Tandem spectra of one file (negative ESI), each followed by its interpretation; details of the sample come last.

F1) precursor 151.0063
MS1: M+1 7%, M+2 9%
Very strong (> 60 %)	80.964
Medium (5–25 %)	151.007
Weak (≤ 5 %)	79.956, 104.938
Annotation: Ion C4H7O4S-, likely [M-H]- of C4H8O4S; structure open. This scan alone may not settle the call. It comes off at 89 s. Collision energy 57.
Ranked candidates for C4H8O4S [M-H]-: 0.10 3-oxobutane-1-sulfonic acid, CC(=O)CCS(=O)(=O)O; 0.06 C=C(CO)CS(=O)(=O)O (in silico); 0.84 not listed
Peaks: m/z 151.007 C4H7O4S- precursor; m/z 80.964 HO3S- loss of C4H6O

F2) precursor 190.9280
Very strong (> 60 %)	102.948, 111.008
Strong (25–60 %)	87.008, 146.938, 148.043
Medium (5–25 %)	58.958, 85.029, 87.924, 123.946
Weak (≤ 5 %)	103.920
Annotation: Likely inorganic or metal-containing ion. The spectrum may be mixed. It comes off at 107 s. Collision energy 57.

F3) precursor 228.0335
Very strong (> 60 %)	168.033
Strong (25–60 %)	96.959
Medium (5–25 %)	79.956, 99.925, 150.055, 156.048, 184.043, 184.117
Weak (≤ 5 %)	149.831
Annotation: Ion formula C9H10NO4S-; adduct and structure open. This scan alone may not settle the call. The spectrum may be mixed. It comes off at 90 s. Collision energy 57.

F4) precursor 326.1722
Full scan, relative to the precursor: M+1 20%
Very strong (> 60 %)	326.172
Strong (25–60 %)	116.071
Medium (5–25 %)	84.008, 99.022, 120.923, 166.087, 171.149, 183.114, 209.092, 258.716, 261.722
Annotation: Tentative composition C15H24N3O5-. It comes off at 100 s. Collision energy 57.
Peaks: m/z 326.172 C15H24N3O5- precursor; m/z 209.092 C10H13N2O3-; m/z 183.114 C9H15N2O2-; m/z 171.149 C9H19N2O-; m/z 166.087 C9H12NO2-; m/z 116.071 C5H10NO2-; m/z 84.008 C3H2NO2-

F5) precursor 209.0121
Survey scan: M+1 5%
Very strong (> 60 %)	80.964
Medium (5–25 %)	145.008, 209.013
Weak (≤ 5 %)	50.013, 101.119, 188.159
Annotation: Tentative composition C6H9O6S-. It comes off at 91 s. Collision energy 57.
Peaks: m/z 209.013 C6H9O6S- precursor; m/z 80.964 HO3S-

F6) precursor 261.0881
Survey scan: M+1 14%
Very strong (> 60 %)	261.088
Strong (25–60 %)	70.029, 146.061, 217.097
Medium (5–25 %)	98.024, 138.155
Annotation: [M-H]- of C13H14N2O4; a weak lead is O=C(O)CC1NC(=O)C(Cc2ccccc2)NC1=O or something close to it. It comes off at 92 s. Collision energy 57.
Ranked candidates for C13H14N2O4 [M-H]-: 0.65 O=C(O)CC1NC(=O)C(Cc2ccccc2)NC1=O; 0.05 6-amino-3-benzyl-1,4-oxazocane-2,5,8-trione, NC1CC(=O)OC(=O)C(Cc2ccccc2)NC1=O; 0.30 not listed
Peaks: m/z 261.088 C13H13N2O4- precursor; m/z 217.097 C12H13N2O2- loss of CO2; m/z 146.061 C9H8NO-; m/z 98.024 C4H4NO2-; m/z 70.029 C3H4NO-

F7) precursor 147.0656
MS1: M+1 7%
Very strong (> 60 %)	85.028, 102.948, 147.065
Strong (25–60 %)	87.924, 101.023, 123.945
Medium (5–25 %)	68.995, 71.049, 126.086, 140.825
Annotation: Tentative composition C6H11O4-. Some main peaks are unassigned, so the spectrum may be mixed. It comes off at 88 s. Collision energy 57.

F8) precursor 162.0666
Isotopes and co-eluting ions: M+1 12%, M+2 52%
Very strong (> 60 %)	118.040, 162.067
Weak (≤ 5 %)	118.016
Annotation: Ion C8H8N3O-, likely [M-H]- of C8H9N3O; structure open. This scan alone may not settle the call. It comes off at 105 s. Collision energy 57.
Peaks: m/z 162.067 C8H8N3O- precursor; m/z 118.040 C6H4N3- loss of C2H4O

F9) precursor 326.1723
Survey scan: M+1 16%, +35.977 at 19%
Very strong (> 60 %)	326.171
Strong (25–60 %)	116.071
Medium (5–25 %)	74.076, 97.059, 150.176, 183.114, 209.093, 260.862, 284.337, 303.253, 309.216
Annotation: Ion C15H24N3O5-, likely [M-H]- of C15H25N3O5; structure open. This scan alone may not settle the call. It comes off at 87 s. Collision energy 57.
Ranked candidates for C15H25N3O5 [M-H]-: 0.17 CC(C)C(NC(=O)C(NC(=O)C1CCC(=O)N1)C(C)C)C(=O)O (in silico); 0.83 not listed
Peaks: m/z 326.171 C15H24N3O5- precursor; m/z 209.093 C10H13N2O3-; m/z 183.114 C9H15N2O2-; m/z 116.071 C5H10NO2-

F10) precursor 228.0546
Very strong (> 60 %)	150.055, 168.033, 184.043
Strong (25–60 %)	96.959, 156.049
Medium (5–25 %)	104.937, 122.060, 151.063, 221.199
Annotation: Ion formula C6H14NO6S-; adduct and structure open. Another ion of the same compound would help confirm this. The spectrum may be mixed. It comes off at 96 s. Collision energy 57.

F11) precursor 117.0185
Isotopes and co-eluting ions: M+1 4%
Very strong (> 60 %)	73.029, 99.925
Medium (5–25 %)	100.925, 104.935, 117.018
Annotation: Likely Succinic acid, O=C(O)CCC(=O)O (C4H6O4, [M-H]-). It comes off at 92 s. Collision energy 57.
Ranked candidates for C4H6O4 [M-H]-: 0.75 Succinic acid, O=C(O)CCC(=O)O; 0.25 not listed
Peaks: m/z 117.018 C4H5O4- precursor; m/z 73.029 C3H5O2- loss of CO2

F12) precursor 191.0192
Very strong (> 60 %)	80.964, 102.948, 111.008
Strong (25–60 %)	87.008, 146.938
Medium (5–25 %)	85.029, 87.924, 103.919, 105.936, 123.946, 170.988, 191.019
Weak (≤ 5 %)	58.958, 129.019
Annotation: Likely Citric acid, O=C(O)CC(O)(CC(=O)O)C(=O)O (C6H8O7, [M-H]-). Some main peaks are unassigned, so the spectrum may be mixed. The spectrum may be mixed. It comes off at 97 s. Collision energy 57.

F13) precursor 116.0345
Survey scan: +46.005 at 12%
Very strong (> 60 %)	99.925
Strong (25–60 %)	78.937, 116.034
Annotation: Ion formula C4H6NO3-; adduct and structure open. This scan alone may not settle the call. It comes off at 106 s. Collision energy 57.

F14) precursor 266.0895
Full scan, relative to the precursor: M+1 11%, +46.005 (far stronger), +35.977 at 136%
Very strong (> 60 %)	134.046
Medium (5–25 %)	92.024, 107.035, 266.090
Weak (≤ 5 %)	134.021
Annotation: Likely Adenosine, Nc1ncnc2c1ncn2C1OC(CO)C(O)C1O (C10H13N5O4, [M-H]-). It comes off at 107 s. Collision energy 57.
Ranked candidates for C10H13N5O4 [M-H]-: 0.78 Adenosine, Nc1ncnc2c1ncn2C1OC(CO)C(O)C1O; 0.22 not listed
Peaks: m/z 266.090 C10H12N5O4- precursor; m/z 134.046 C5H4N5- deprotonated adenine; m/z 92.024 C4H2N3-

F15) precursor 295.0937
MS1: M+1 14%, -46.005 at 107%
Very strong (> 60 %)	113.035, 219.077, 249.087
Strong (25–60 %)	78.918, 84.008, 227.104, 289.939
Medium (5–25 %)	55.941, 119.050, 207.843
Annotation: Tentative composition C13H15N2O6-. It comes off at 85 s. Collision energy 57.
Peaks: m/z 249.087 C12H13N2O4- loss of CH2O2; m/z 219.077 C11H11N2O3- loss of C2H4O3; m/z 119.050 C8H7O-; m/z 113.035 C4H5N2O2-; m/z 84.008 C3H2NO2-

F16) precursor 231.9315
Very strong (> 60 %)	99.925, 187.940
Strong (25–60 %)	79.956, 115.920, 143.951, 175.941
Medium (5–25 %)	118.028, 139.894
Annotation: Likely inorganic or metal-containing ion. It comes off at 85 s. Collision energy 57.

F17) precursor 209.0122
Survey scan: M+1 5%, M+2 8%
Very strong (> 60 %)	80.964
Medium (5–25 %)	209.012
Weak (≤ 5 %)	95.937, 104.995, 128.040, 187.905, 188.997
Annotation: Ion C6H9O6S-, likely [M-H]- of C6H10O6S; structure open. It comes off at 86 s. Collision energy 57.
Peaks: m/z 209.012 C6H9O6S- precursor; m/z 80.964 HO3S-

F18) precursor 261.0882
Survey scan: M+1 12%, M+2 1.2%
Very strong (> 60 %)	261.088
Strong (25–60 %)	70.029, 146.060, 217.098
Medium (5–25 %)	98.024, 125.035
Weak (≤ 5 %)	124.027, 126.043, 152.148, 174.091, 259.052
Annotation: [M-H]- of C13H14N2O4; a weak lead is O=C(O)CC1NC(=O)C(Cc2ccccc2)NC1=O or something close to it. Class: Carboxylic acids and derivatives. It comes off at 87 s. Collision energy 57.
Ranked candidates for C13H14N2O4 [M-H]-: 0.67 O=C(O)CC1NC(=O)C(Cc2ccccc2)NC1=O; 0.05 6-amino-3-benzyl-1,4-oxazocane-2,5,8-trione, NC1CC(=O)OC(=O)C(Cc2ccccc2)NC1=O; 0.28 not listed
Peaks: m/z 261.088 C13H13N2O4- precursor; m/z 217.098 C12H13N2O2- loss of CO2; m/z 174.091 C11H12NO- loss of C2HNO3; m/z 146.060 C9H8NO-; m/z 125.035 C5H5N2O2-; m/z 98.024 C4H4NO2-; m/z 70.029 C3H4NO-

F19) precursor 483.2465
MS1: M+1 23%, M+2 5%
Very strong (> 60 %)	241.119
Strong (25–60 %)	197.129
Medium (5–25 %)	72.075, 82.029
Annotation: Tentative composition C22H35N4O8-. It comes off at 95 s. Collision energy 57.
Peaks: m/z 197.129 C10H17N2O2-; m/z 82.029 C4H4NO-

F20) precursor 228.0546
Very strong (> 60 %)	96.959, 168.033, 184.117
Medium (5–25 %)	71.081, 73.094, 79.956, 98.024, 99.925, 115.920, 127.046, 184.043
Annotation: Tentative composition C6H14NO6S-. Class: Organic sulfuric acids and derivatives. The spectrum may be mixed. It comes off at 87 s. Collision energy 57.
Ranked candidates for C4H11NO4S [M+CH3COO]-: 0.09 [2-(dimethylamino)ethoxy]sulfonic acid, CN(C)CCOS(=O)(=O)O; 0.04 (2-amino-2-methylpropyl) hydrogen sulfate, CC(C)(N)COS(=O)(=O)O; 0.03 2-(ethylamino)ethyl hydrogen sulfate, CCNCCOS(=O)(=O)O; 0.84 not listed
Peaks: m/z 168.033 C4H10NO4S- loss of C2H4O2; m/z 98.024 C4H4NO2-; m/z 96.959 HO4S-

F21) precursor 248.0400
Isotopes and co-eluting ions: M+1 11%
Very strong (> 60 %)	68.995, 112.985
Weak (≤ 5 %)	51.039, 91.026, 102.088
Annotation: Likely Adenine, Nc1nc[nH]c2ncnc1-2 (C5H5N5, [M+CF3COO]-). Another ion of the same compound would help confirm this. It comes off at 95 s. Collision energy 57.
Peaks: m/z 112.985 C2F3O2-; m/z 68.995 CF3-

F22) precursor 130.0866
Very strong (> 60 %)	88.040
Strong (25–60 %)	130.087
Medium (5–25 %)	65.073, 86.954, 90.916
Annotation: Ion C6H12NO2-, likely [M-H]- of C6H13NO2; structure open. The spectrum may be mixed. It comes off at 89 s. Collision energy 57.
Peaks: m/z 130.087 C6H12NO2- precursor; m/z 88.040 C3H6NO2- loss of C3H6

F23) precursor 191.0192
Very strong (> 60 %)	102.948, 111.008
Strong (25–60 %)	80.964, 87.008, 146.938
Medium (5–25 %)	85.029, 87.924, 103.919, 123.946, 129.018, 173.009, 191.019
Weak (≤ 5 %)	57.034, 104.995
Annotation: Likely Citric acid, O=C(O)CC(O)(CC(=O)O)C(=O)O (C6H8O7, [M-H]-). Some main peaks are unassigned, so the spectrum may be mixed. The spectrum may be mixed. It comes off at 92 s. Collision energy 57.

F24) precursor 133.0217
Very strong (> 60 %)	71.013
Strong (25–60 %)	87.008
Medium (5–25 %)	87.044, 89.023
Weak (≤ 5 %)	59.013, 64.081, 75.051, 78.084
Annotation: No confident match or formula. The spectrum may be mixed. It comes off at 91 s. Collision energy 57.

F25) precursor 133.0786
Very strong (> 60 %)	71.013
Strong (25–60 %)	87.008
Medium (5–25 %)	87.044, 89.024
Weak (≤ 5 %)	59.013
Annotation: Unknown. The spectrum may be mixed. It comes off at 91 s. Collision energy 57.

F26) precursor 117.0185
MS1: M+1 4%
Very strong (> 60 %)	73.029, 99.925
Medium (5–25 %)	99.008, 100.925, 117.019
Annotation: Likely Succinic acid, O=C(O)CCC(=O)O (C4H6O4, [M-H]-). It comes off at 87 s. Collision energy 57.
Ranked candidates for C4H6O4 [M-H]-: 0.75 Succinic acid, O=C(O)CCC(=O)O; 0.25 not listed
Peaks: m/z 117.019 C4H5O4- precursor; m/z 99.008 C4H3O3- loss of H2O; m/z 73.029 C3H5O2- loss of CO2

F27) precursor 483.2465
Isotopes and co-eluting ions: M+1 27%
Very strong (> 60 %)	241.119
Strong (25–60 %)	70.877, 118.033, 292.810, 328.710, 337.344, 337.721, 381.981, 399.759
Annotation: Tentative composition C22H35N4O8-. This scan alone may not settle the call. Some main peaks are unassigned, so the spectrum may be mixed. It comes off at 90 s. Collision energy 57.

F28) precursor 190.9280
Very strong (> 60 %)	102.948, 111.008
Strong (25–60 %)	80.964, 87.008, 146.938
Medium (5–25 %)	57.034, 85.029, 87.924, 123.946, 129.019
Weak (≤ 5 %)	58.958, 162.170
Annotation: Likely inorganic or metal-containing ion. The spectrum may be mixed. It comes off at 92 s. Collision energy 57.

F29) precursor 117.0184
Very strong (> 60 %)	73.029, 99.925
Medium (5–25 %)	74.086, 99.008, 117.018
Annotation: Likely Succinic acid, O=C(O)CCC(=O)O (C4H6O4, [M-H]-). It comes off at 96 s. Collision energy 57.
Ranked candidates for C4H6O4 [M-H]-: 0.75 Succinic acid, O=C(O)CCC(=O)O; 0.25 not listed
Peaks: m/z 117.018 C4H5O4- precursor; m/z 99.008 C4H3O3- loss of H2O; m/z 73.029 C3H5O2- loss of CO2

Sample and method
Instrument: Thermo Q Exactive HF hybrid Orbitrap
Study design: Brain Heart Infusion bacterial growth medium was spiked with individual drugs to test whether drugs remain intact. These medium-only samples were compared with drug-treated stool-derived communities from another study. Each drug was run in positive and negative HILIC mode.
Sample metadata: dose: 20 µM; material: bacterial growth medium; treatment: Chlorpromazinehydrochloride; medium: Brain Heart Infusion; run type: medium control
Title: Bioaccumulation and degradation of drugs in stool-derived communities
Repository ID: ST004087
